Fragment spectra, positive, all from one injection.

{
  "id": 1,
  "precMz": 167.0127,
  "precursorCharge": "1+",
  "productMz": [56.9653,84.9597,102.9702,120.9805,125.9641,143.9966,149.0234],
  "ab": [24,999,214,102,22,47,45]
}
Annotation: Reads as calcium adduct ion (CaC5H7N2O2+). Confidence 0.89. Eluted at 2.9 min.

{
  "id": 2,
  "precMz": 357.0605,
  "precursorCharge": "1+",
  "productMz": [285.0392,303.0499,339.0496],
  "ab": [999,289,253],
  "label": ["C15H9O6+ (loss of C3H4O2)","C15H11O7+ (loss of C3H2O)","C18H11O7+ (loss of H2O)"]
}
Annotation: Composition C18H13O8+; not identified further. Confidence 1.00. Eluted at 4.8 min.

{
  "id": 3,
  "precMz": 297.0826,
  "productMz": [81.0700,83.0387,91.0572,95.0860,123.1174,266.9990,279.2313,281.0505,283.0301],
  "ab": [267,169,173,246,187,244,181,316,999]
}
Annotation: Reads as iron adduct ion (FeC10H25O4S+). Confidence 0.68. Eluted at 6.8 min.

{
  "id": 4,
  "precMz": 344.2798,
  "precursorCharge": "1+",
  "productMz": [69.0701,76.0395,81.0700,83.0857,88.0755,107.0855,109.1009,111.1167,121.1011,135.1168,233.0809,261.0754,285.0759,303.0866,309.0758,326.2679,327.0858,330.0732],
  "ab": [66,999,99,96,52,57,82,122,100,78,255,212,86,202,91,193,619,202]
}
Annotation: Composition C19H38NO4+; not identified further. Much of the strong signal is not assigned to this ion. Eluted at 6.8 min.

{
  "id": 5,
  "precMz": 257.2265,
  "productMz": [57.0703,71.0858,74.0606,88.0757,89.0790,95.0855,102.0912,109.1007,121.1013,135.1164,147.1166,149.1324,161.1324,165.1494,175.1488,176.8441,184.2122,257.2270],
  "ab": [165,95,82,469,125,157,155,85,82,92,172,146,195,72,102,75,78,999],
  "label": ["C4H9+","C5H11+","","","","C7H11+","","C8H13+","C9H13+","C10H15+","C11H15+","C11H17+","C12H17+ (loss of C7H12)","","C13H19+ (loss of C6H10)","","","C19H29+ precursor"]
}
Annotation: Best ion formula, uncertain: C19H29+. Confidence 0.65. Eluted at 7.7 min.
Ranked candidates: Androstenol, CC12C=CCC1C1CCC3CC(O)CCC3(C)C1CC2 as [M+H-H2O]+ 0.11 | CC12CCC3C(CCC4CCC(O)CC43C)C1CCC2O as [M+H-2H2O]+ 0.04 | Androstane-3,17-diol, CC12CCC3C(CCC4CC(O)CCC43C)C1CCC2O as [M+H-2H2O]+ 0.04 | something else 0.81

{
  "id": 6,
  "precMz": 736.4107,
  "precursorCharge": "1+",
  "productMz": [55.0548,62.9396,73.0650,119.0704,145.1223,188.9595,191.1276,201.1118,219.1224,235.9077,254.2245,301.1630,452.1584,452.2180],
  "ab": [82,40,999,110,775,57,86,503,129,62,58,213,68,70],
  "label": ["C4H7+","","C4H9O+","C5H11O3+","C8H17O2+","","C9H19O4+","C10H17O4+","C10H19O5+","","","","",""]
}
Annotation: Ion C35H62NO15+, likely [M+NH4]+ of C35H58O15; structure open. Likely class: Carboxylic acids and derivatives. Confidence 0.90. Eluted at 7.8 min.
Ranked candidates for C35H58O15 [M+NH4]+: CC(C)C(O)C(=O)OC(C(=O)OC(C(=O)OC(C(=O)OC(C(=O)OC(C(=O)OC(C(=O)O)C(C)C)C(C)C)C(C)C)C(C)C)C(C)C)C(C)C (in silico) 0.22 | something else 0.78

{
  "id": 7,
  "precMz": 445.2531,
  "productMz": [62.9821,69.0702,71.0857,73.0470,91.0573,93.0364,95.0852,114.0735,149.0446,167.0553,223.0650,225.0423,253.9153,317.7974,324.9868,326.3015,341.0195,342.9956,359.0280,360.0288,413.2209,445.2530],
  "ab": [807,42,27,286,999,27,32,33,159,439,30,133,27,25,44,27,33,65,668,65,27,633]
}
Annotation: Likely siloxane background ion. Confidence 0.95. Eluted at 8.3 min.

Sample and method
Acquired on: Q Exactive
Run type: pooled QC
Method: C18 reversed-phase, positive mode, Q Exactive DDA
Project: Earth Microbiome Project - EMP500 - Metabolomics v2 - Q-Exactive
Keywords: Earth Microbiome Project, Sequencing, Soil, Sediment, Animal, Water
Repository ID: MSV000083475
